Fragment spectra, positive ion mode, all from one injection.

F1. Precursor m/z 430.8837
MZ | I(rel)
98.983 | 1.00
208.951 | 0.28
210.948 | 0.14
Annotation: Reads as inorganic or metal-containing ion. Confidence 0.80. Retention time: 80.4 min.

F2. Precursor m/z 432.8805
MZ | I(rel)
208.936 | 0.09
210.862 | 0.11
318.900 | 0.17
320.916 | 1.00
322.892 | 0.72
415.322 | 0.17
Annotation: Reads as inorganic or metal-containing ion. This scan alone may not settle the call. Confidence 0.78. Retention time: 79.7 min.

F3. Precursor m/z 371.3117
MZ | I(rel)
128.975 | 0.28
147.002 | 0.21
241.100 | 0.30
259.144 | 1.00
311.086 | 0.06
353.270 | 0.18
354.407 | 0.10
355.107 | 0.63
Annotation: Ion formula C22H43O4+; adduct and structure open. This scan alone may not settle the call. Some main peaks are unassigned, so the spectrum may be mixed. Retention time: 79.2 min.

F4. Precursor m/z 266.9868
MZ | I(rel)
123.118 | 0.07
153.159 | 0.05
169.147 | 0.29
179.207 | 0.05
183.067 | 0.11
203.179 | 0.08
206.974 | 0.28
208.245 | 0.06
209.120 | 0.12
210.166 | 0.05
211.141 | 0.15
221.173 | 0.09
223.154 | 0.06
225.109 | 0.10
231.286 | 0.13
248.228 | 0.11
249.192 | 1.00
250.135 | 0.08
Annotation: Reads as inorganic or metal-containing ion. This scan alone may not settle the call. Confidence 0.78. Retention time: 79.5 min.

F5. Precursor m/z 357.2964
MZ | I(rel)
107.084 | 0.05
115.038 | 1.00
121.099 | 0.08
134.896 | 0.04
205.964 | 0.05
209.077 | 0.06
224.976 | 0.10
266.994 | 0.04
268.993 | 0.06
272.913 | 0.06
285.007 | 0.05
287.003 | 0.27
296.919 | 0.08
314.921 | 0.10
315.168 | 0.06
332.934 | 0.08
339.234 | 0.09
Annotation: C21H41O4+; most likely C21H40O4 as [M+H]+. No structure assigned. Class: Fatty Acyls. Confidence 0.84. Retention time: 79.1 min.
Peak formulas, by exact mass: 121.099 = C9H13+; 115.038 = C5H7O3+; 107.084 = C8H11+
Possible structures for C21H40O4 [M+H]+ (probability): 5-hexadecoxy-5-oxopentanoic acid, CCCCCCCCCCCCCCCCOC(=O)CCCC(=O)O: 6%; bis(2-ethylhexyl) pentanedioate, CCCCC(CC)COC(=O)CCCC(=O)OCC(CC)CCCC: 6%; other: 88%

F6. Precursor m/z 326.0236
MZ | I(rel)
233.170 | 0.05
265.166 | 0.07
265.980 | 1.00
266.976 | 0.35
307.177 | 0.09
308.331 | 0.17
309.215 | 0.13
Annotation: Reads as inorganic or metal-containing ion. This scan alone may not settle the call. Confidence 0.78. Retention time: 80.6 min.

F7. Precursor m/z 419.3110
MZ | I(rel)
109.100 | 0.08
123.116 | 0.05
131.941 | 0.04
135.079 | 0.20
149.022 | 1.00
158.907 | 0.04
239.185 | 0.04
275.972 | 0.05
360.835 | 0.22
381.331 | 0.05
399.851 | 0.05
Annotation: C26H43O4+; most likely C26H42O4 as [M+H]+. No structure assigned. Confidence 0.80. Retention time: 81.0 min.
Peak formulas, by exact mass: 149.022 = C8H5O3+; 135.079 = C9H11O+; 123.116 = C9H15+; 109.100 = C8H13+
Possible structures for C26H42O4 [M+H]+ (probability): Diisononyl phthalate, CC(C)CCCCCCOC(=O)c1ccccc1C(=O)OCCCCCCC(C)C: 30%; Octyl decyl phthalate, CCCCCCCCCCOC(=O)c1ccccc1C(=O)OCCCCCCCC: 4%; other: 66%

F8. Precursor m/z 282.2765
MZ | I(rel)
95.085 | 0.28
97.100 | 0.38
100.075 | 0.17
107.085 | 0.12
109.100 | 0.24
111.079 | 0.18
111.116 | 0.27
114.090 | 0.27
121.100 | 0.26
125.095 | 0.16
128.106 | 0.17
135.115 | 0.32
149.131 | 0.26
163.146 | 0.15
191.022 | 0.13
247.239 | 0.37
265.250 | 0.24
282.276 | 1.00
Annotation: A weak lead: FA 18:1 amide, C18H35NO, [M+H]+. Confidence 0.62. Retention time: 80.3 min.
Peak formulas, by exact mass: 282.276 = C18H36NO+ (precursor); 265.250 = C18H33O+; 247.239 = C18H31+; 149.131 = C11H17+; 135.115 = C10H15+; 128.106 = C7H14NO+; 125.095 = C8H13O+; 121.100 = C9H13+; 114.090 = C6H12NO+; 111.116 = C8H15+; 111.079 = C7H11O+; 109.100 = C8H13+; 107.085 = C8H11+; 100.075 = C5H10NO+; 97.100 = C7H13+; 95.085 = C7H11+

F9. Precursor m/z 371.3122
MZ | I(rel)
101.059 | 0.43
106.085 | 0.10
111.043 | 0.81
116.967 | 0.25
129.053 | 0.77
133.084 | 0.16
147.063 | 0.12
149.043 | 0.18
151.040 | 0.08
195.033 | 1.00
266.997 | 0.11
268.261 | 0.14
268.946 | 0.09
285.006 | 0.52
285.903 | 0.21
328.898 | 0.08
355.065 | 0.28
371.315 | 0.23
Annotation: Ion formula C22H43O4+; adduct and structure open. Retention time: 80.2 min.

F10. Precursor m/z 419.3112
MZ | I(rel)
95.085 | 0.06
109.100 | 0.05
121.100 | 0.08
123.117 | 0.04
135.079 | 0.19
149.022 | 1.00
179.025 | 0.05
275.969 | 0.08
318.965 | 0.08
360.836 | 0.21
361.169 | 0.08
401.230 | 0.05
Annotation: C26H43O4+; most likely C26H42O4 as [M+H]+. No structure assigned. Class: Benzene and substituted derivatives. This scan alone may not settle the call. Confidence 0.83. Retention time: 80.0 min.
Peak formulas, by exact mass: 149.022 = C8H5O3+; 135.079 = C9H11O+; 121.100 = C9H13+; 109.100 = C8H13+; 95.085 = C7H11+
Possible structures for C26H42O4 [M+H]+ (probability): Diisononyl phthalate, CC(C)CCCCCCOC(=O)c1ccccc1C(=O)OCCCCCCC(C)C: 30%; Dinonyl phthalate, CCCCCCCCCOC(=O)c1ccccc1C(=O)OCCCCCCCCC: 3%; Octyl decyl phthalate, CCCCCCCCCCOC(=O)c1ccccc1C(=O)OCCCCCCCC: 3%; other: 64%

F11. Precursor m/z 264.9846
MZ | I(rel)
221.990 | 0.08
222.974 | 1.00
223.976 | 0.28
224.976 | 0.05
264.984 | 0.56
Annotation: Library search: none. Ranked ion formulas (unconfirmed): C4H11O9P2+ (35% of fragment height). Losses from the precursor: C2H2O to 222.974. Retention time: 80.0 min.

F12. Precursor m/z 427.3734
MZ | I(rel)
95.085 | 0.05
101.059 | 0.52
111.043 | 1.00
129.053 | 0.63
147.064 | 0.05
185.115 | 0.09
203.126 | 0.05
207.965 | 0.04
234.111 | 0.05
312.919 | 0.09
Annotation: C26H51O4+; most likely C26H50O4 as [M+H]+. No structure assigned. Class: Fatty Acyls. Confidence 0.97. Retention time: 79.8 min.
Peak formulas, by exact mass: 203.126 = C10H19O4+; 185.115 = C10H17O3+; 147.064 = C6H11O4+; 129.053 = C6H9O3+; 111.043 = C6H7O2+; 101.059 = C5H9O2+; 95.085 = C7H11+
Possible structures for C26H50O4 [M+H]+ (probability): bis(8-methylnonyl) hexanedioate, CC(C)CCCCCCCOC(=O)CCCCC(=O)OCCCCCCCC(C)C: 21%; didecyl hexanedioate, CCCCCCCCCCOC(=O)CCCCC(=O)OCCCCCCCCCC: 8%; bis(5-methyl-2-propan-2-ylhexyl) hexanedioate, CC(C)CCC(COC(=O)CCCCC(=O)OCC(CCC(C)C)C(C)C)C(C)C: 3%; other: 68%

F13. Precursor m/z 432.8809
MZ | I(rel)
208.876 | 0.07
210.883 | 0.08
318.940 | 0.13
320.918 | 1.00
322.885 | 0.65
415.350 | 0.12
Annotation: Reads as inorganic or metal-containing ion. This scan alone may not settle the call. Confidence 0.78. Retention time: 80.8 min.

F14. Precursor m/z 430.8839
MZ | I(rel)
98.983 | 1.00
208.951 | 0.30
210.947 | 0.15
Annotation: Reads as inorganic or metal-containing ion. Confidence 0.80. Retention time: 79.4 min.

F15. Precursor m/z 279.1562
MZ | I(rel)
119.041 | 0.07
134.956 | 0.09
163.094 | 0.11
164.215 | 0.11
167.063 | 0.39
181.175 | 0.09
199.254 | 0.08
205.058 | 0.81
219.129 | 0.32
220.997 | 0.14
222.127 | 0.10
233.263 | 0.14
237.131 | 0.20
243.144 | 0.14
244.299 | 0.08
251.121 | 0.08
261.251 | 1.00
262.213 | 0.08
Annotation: Ion formula C16H23O4+; adduct and structure open. This scan alone may not settle the call. Some main peaks are unassigned, so the spectrum may be mixed. Retention time: 79.1 min.

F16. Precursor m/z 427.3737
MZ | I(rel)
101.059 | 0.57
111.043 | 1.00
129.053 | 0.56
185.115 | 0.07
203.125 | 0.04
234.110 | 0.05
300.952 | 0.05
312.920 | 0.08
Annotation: C26H51O4+; most likely C26H50O4 as [M+H]+. No structure assigned. Class: Fatty Acyls. Confidence 0.97. Retention time: 80.8 min.
Peak formulas, by exact mass: 203.125 = C10H19O4+; 185.115 = C10H17O3+; 129.053 = C6H9O3+; 111.043 = C6H7O2+; 101.059 = C5H9O2+
Possible structures for C26H50O4 [M+H]+ (probability): bis(8-methylnonyl) hexanedioate, CC(C)CCCCCCCOC(=O)CCCCC(=O)OCCCCCCCC(C)C: 21%; didecyl hexanedioate, CCCCCCCCCCOC(=O)CCCCC(=O)OCCCCCCCCCC: 8%; bis(5-methyl-2-propan-2-ylhexyl) hexanedioate, CC(C)CCC(COC(=O)CCCCC(=O)OCC(CCC(C)C)C(C)C)C(C)C: 3%; other: 68%

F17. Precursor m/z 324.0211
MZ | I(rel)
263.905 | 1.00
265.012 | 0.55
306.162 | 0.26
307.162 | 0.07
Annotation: Reads as inorganic or metal-containing ion. This scan alone may not settle the call. Confidence 0.77. Retention time: 80.0 min.

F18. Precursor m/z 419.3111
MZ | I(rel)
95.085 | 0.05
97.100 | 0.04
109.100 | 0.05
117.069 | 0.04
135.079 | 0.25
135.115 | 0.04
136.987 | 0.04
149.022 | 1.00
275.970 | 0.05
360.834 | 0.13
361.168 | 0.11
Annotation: C26H43O4+; most likely C26H42O4 as [M+H]+. No structure assigned. Class: Benzene and substituted derivatives. Confidence 0.85. Retention time: 78.9 min.
Peak formulas, by exact mass: 149.022 = C8H5O3+; 135.115 = C10H15+; 135.079 = C9H11O+; 117.069 = C9H9+; 109.100 = C8H13+; 97.100 = C7H13+; 95.085 = C7H11+
Possible structures for C26H42O4 [M+H]+ (probability): Diisononyl phthalate, CC(C)CCCCCCOC(=O)c1ccccc1C(=O)OCCCCCCC(C)C: 30%; Dinonyl phthalate, CCCCCCCCCOC(=O)c1ccccc1C(=O)OCCCCCCCCC: 3%; Octyl decyl phthalate, CCCCCCCCCCOC(=O)c1ccccc1C(=O)OCCCCCCCC: 3%; other: 64%

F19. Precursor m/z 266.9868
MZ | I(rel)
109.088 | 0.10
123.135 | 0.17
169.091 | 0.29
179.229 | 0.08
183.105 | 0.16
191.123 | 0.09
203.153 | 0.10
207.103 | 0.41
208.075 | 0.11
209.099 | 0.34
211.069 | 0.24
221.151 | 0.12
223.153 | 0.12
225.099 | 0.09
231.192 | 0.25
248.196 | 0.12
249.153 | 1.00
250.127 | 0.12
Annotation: Reads as inorganic or metal-containing ion. This scan alone may not settle the call. Confidence 0.78. Retention time: 80.5 min.

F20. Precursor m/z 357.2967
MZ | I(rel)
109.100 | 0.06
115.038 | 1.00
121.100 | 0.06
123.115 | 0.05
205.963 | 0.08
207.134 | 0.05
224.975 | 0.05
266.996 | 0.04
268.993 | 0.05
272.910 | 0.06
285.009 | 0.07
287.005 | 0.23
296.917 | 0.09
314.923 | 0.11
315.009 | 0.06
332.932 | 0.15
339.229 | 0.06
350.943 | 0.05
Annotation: Ion formula C21H41O4+; adduct and structure open. This scan alone may not settle the call. Confidence 0.95. Retention time: 80.1 min.
Peak formulas, by exact mass: 123.115 = C9H15+; 121.100 = C9H13+; 115.038 = C5H7O3+; 109.100 = C8H13+

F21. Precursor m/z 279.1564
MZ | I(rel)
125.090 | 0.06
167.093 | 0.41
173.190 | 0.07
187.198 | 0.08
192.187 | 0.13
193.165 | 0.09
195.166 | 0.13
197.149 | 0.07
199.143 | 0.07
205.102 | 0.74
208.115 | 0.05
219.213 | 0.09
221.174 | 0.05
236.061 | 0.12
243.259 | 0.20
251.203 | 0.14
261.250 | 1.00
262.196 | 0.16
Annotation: Ion formula C16H23O4+; adduct and structure open. This scan alone may not settle the call. Some main peaks are unassigned, so the spectrum may be mixed. Retention time: 80.2 min.

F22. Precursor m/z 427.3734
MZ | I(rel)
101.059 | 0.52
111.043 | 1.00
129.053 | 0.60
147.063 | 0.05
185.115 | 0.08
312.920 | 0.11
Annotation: C26H51O4+; most likely C26H50O4 as [M+H]+. No structure assigned. Class: Fatty Acyls. Confidence 0.98. Retention time: 78.8 min.
Peak formulas, by exact mass: 185.115 = C10H17O3+; 147.063 = C6H11O4+; 129.053 = C6H9O3+; 111.043 = C6H7O2+; 101.059 = C5H9O2+
Possible structures for C26H50O4 [M+H]+ (probability): bis(8-methylnonyl) hexanedioate, CC(C)CCCCCCCOC(=O)CCCCC(=O)OCCCCCCCC(C)C: 21%; didecyl hexanedioate, CCCCCCCCCCOC(=O)CCCCC(=O)OCCCCCCCCCC: 8%; bis(5-methyl-2-propan-2-ylhexyl) hexanedioate, CC(C)CCC(COC(=O)CCCCC(=O)OCC(CCC(C)C)C(C)C)C(C)C: 3%; other: 68%

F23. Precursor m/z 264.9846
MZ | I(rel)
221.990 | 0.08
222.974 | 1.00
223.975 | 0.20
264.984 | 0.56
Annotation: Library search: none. Ranked ion formulas (unconfirmed): C4H11O9P2+ (37% of fragment height). Losses from the precursor: C2H2O to 222.974. Retention time: 79.0 min.

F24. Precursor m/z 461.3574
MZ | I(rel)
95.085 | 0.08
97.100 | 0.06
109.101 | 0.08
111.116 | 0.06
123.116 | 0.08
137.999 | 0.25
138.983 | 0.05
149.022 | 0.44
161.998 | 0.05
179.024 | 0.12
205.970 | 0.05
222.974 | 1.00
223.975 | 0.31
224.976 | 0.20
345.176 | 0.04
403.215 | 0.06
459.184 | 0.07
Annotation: Tentative composition C29H49O4+. This scan alone may not settle the call. Some main peaks are unassigned, so the spectrum may be mixed. Retention time: 79.0 min.

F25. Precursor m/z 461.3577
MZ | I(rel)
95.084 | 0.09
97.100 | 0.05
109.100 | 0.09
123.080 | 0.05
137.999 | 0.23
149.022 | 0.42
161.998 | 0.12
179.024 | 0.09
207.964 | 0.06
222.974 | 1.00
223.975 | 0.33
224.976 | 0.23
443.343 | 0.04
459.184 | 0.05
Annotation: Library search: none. No formula scored well. Fragments with one fitting formula: 109.100 C8H13+, 95.084 C7H11+. Retention time: 80.0 min.

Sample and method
Organism: Homo sapiens
Mass spectrometer: LTQ Orbitrap Velos
Material: cultured lung cells, lipid extract
Time: 12 h
Strain: Calu-3
Extract: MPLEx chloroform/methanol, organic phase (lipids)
Treatment: pandemic H1N1 influenza virus (Cal04)
Method: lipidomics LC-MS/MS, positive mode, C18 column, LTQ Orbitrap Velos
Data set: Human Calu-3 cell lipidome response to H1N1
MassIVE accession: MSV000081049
